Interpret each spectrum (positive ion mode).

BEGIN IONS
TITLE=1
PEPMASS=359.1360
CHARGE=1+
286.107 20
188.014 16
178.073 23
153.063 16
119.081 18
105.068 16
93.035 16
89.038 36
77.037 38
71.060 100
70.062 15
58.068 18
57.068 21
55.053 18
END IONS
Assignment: Fragments with one fitting formula: 71.060 C3H7N2+, 57.068 C4H9+, 55.053 C4H7+. No formula scored well. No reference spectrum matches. RT 1.7 min.

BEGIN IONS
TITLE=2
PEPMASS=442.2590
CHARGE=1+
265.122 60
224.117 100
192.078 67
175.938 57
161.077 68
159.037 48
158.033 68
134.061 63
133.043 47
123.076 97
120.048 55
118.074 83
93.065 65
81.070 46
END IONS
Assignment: Fragments with one fitting formula: 81.070 C6H9+. No formula scored well. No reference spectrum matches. RT 1.5 min.

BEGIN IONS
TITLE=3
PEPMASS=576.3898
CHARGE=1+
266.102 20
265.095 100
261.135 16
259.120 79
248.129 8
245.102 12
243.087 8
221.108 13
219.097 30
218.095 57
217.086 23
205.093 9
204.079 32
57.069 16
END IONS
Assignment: Fragments with one fitting formula: 57.069 C4H9+. No formula scored well. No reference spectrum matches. RT 3.2 min.

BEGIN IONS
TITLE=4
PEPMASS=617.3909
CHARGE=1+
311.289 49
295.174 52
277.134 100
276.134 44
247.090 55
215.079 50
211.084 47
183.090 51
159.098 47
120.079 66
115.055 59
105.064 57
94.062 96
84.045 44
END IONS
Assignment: Fragments with one fitting formula: 105.064 C3H9N2O2+, 84.045 C4H6NO+. No formula scored well. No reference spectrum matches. RT 2.9 min.

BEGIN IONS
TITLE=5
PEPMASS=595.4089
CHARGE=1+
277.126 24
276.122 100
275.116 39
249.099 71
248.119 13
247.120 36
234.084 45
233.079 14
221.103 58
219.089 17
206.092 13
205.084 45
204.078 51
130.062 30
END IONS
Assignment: No formula scored well. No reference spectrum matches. RT 3.0 min.

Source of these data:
Sample origin: Antarctic bacteria
MS platform: Agilent QTOF
Sample metadata: treatment: lipopolysaccharide (LPS); medium: ES
Data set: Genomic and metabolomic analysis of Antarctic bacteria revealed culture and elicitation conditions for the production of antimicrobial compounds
